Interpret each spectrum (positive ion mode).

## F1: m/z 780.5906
- 86.1230 | 11
- 118.1520 | 18
- 119.1080 | 4
- 147.0201 | 16 <C5H8O3P+>
- 184.0491 | 100
- 185.0611 | 13
- 576.5291 | 9
- 597.5510 | 6
- 598.5660 | 37
- 722.6210 | 18
ID: Probably PE 40:3, C45H84NO8P, as [M+H-H2O]+. (p = 0.74). RT = 26.7 min

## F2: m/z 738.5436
- 125.0151 | 3
- 184.1100 | 100 <C6H19NO3P+>
- 185.0681 | 24 <C8H11NO4+•>
- 186.0690 | 9
- 313.2070 | 5
- 362.1230 | 5
- 363.2730 | 4
- 379.2120 | 4
- 380.3340 | 3
- 599.5090 | 10
ID: Tentative composition C42H77NO7P+. RT = 26.7 min

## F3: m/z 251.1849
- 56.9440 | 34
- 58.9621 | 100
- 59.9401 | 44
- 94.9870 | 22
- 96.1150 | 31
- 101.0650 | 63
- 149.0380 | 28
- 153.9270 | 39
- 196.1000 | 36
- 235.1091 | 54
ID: No confident formula. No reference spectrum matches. RT = 26.8 min

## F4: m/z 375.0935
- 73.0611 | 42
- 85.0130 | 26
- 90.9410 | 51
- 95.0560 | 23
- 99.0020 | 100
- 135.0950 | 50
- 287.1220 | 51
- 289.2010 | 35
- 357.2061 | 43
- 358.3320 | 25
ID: No confident formula. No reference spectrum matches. RT = 26.8 min

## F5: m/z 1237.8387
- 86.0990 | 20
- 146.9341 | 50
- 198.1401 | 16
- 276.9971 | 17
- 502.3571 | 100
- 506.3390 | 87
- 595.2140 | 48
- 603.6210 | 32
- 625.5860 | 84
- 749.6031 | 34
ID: Tentative composition C63H111N11NaO12+. What was isolated is the M+1 isotope of that ion. RT = 26.8 min

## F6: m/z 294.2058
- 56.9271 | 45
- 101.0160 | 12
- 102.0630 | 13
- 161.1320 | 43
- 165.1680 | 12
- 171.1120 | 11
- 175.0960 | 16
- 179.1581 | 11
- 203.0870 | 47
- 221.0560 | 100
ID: No confident formula. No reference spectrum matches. RT = 26.8 min

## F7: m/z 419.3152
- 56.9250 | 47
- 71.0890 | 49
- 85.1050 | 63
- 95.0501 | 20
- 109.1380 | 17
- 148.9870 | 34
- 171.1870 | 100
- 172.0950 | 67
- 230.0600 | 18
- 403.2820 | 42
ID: Tentative composition C26H43O4+. Much of the strong signal is not assigned to this ion. RT = 26.9 min

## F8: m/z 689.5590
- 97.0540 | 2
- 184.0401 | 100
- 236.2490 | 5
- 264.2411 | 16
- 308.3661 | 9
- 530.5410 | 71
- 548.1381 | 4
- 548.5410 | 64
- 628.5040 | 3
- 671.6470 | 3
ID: Ion C38H78N2O6P+, likely [M+H]+ of C38H77N2O6P; structure open. (p = 0.76). RT = 26.9 min

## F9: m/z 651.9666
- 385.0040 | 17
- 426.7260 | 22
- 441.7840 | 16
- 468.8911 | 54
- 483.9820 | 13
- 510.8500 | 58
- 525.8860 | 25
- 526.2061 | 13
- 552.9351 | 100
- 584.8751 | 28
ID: Reads as inorganic or metal-containing ion. (p = 0.65). RT = 26.9 min

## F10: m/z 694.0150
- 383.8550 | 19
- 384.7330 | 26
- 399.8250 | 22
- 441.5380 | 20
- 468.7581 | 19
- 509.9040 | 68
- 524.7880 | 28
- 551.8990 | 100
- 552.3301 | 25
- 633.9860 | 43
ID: Reads as inorganic or metal-containing ion. (p = 0.65). RT = 26.9 min

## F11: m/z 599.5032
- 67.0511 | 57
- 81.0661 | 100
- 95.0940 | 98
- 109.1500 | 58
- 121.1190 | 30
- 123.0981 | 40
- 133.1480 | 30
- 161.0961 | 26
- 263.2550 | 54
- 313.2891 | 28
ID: Tentative composition C39H67O4+. RT = 26.9 min

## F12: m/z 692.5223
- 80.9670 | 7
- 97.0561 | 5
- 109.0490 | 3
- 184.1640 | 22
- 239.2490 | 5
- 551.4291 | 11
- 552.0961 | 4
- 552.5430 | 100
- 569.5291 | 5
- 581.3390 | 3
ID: Tentative composition C37H75NO8P+. RT = 26.9 min

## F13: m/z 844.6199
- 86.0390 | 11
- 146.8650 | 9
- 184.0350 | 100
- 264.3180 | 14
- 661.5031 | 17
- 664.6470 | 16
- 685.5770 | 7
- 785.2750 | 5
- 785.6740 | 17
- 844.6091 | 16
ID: Tentative composition C48H88NNaO7P+. This ion alone may not settle the call. RT = 26.9 min

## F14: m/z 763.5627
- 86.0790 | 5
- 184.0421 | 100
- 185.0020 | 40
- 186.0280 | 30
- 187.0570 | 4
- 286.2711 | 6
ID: Tentative composition C45H80O7P+. This ion alone may not settle the call. RT = 26.9 min

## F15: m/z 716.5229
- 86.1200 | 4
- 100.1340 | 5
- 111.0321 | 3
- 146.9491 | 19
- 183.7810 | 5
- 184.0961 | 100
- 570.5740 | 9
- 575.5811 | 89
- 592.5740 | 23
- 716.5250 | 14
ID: Tentative composition C39H75NO8P+. RT = 27.0 min

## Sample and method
Sample origin: Homo sapiens
Acquired on: Orbitrap Eclipse
Preparation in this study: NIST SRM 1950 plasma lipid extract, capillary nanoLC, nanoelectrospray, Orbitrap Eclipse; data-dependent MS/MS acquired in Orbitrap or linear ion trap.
Sample: material: plasma (NIST SRM 1950 reference material); method: MS/MS in quadrupole linear ion trap
Title: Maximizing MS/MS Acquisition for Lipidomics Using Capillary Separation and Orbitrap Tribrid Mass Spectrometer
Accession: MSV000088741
